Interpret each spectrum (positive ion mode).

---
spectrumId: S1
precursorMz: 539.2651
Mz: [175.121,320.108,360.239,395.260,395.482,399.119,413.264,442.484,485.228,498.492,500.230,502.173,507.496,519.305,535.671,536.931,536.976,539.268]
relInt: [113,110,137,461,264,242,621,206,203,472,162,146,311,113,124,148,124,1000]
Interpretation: Losses from the precursor: 3 H2O to 485.228. Formula: undetermined. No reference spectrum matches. tR 380 s.

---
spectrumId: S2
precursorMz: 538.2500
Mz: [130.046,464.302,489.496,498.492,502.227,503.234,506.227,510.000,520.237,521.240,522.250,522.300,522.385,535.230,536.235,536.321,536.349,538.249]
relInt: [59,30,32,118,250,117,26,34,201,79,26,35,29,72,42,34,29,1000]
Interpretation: Losses from the precursor: H2O to 520.237, 2 H2O to 502.227. Formula: undetermined. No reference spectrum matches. tR 387 s.

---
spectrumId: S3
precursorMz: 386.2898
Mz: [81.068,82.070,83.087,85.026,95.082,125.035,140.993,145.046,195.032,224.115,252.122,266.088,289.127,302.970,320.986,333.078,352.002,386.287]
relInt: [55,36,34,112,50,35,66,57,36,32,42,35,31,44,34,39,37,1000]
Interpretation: Tentative composition C21H40NO5+. tR 409 s.

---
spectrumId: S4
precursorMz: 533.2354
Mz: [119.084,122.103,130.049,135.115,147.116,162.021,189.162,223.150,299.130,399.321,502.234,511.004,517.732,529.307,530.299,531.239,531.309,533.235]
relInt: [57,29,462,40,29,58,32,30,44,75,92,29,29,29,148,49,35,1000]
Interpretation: Fragments with one fitting formula: 147.116 C11H15+, 130.049 C5H8NO3+. Formula: undetermined. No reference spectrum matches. tR 386 s.

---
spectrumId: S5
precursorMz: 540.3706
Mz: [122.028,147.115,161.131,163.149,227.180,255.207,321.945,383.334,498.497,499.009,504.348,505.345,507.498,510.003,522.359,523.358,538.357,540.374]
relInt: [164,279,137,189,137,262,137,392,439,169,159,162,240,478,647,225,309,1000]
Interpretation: Losses from the precursor: H2O to 522.359, 2 H2O to 504.348. Fragments with one fitting formula: 161.131 C12H17+, 147.115 C11H15+. Formula: undetermined. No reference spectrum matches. tR 405 s.

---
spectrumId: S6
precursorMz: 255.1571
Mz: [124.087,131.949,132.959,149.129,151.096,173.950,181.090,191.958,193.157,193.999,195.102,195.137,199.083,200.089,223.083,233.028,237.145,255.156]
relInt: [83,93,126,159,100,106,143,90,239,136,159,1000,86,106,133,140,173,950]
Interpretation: Tentative composition C14H23O4+. The call may need more than this one scan. tR 390 s.

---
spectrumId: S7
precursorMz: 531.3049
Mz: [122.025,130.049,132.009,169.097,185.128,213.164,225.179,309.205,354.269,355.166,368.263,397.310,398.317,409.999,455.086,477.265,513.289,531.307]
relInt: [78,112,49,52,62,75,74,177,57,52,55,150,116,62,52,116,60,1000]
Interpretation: Fragments with one fitting formula: 130.049 C5H8NO3+. Formula: undetermined. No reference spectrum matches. tR 406 s.

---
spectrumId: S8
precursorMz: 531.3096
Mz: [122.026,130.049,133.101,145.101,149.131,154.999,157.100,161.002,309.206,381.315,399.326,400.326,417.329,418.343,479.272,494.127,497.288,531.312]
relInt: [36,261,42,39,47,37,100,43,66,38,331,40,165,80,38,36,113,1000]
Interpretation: Fragments with one fitting formula: 157.100 C12H13+, 149.131 C11H17+, 133.101 C10H13+, 130.049 C5H8NO3+. Formula: undetermined. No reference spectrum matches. tR 394 s.

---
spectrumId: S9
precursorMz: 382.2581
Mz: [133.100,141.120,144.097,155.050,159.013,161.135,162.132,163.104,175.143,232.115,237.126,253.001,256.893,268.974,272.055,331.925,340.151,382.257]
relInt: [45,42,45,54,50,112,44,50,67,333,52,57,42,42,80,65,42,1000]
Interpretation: The ion is C21H36NO5+. A better scan would help confirm this. tR 384 s.

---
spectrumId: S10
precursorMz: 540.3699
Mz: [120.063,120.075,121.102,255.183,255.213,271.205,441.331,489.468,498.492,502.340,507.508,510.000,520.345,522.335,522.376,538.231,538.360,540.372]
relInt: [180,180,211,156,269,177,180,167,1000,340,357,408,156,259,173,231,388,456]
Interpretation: Tentative composition C30H54NO5S+. A better scan would help confirm this. Much of the strong signal is not assigned to this ion. tR 406 s.

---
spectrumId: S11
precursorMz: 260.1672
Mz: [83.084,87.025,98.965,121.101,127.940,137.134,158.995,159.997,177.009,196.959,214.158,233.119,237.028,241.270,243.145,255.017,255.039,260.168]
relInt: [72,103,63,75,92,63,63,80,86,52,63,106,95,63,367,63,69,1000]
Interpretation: Fragments with one fitting formula: 83.084 C6H11+. Formula: undetermined. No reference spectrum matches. tR 393 s.

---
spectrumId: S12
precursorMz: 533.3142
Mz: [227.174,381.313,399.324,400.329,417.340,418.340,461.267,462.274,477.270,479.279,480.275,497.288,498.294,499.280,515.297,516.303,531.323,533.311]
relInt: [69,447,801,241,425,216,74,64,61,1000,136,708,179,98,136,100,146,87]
annotation: [null,"C24H45OS+","C24H47O2S+",null,null,null,"C27H41O4S+ loss of H8O4",null,null,"C27H43O5S+ loss of 3 H2O",null,"C27H45O6S+ loss of 2 H2O",null,null,"C27H47O7S+ loss of H2O",null,null,"C27H49O8S+ precursor"]
Interpretation: [M+H]+ of C27H48O8S; a weak lead is 5b-Cyprinol sulfate, CC(CCCC(CO)COS(=O)(=O)O)C1CCC2C3C(O)CC4CC(O)CCC4(C)C3CC(O)C12C or something close to it. tR 397 s.

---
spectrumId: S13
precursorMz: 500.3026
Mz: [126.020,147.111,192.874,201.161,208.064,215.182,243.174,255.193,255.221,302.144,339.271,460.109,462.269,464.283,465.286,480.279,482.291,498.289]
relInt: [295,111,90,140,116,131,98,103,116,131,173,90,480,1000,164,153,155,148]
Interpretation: The ion is C26H46NO6S+. tR 390 s.

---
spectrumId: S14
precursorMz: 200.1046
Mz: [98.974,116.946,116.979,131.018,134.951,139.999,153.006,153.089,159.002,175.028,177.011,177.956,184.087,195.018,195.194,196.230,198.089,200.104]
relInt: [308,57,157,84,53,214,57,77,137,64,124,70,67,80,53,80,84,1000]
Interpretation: Tentative composition C11H15NNaO+. This ion alone may not settle the call. tR 396 s.

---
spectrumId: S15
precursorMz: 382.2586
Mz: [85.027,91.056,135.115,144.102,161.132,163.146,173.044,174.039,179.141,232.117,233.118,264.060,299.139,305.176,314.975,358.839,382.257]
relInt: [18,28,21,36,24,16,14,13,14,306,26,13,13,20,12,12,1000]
annotation: ["C4H5O2+",null,"C10H15+","C7H14NO2+","C12H17+","C12H19+","C7H9O5+","C6H8NO5+","C12H19O+","C10H18NO5+",null,null,null,null,null,null,"C21H36NO5+ precursor"]
Interpretation: The ion is C21H36NO5+. A better scan would help confirm this. tR 382 s.

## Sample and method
Source: Mus musculus
Instrument: Bruker impact HD (Q-TOF)
Preparation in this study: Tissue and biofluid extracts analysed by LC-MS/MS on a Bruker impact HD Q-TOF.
Run details: time: embryonic day 17.5
Project: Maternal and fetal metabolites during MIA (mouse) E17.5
Keywords: Microbiome, pregnancy, fetomaternal
Accession: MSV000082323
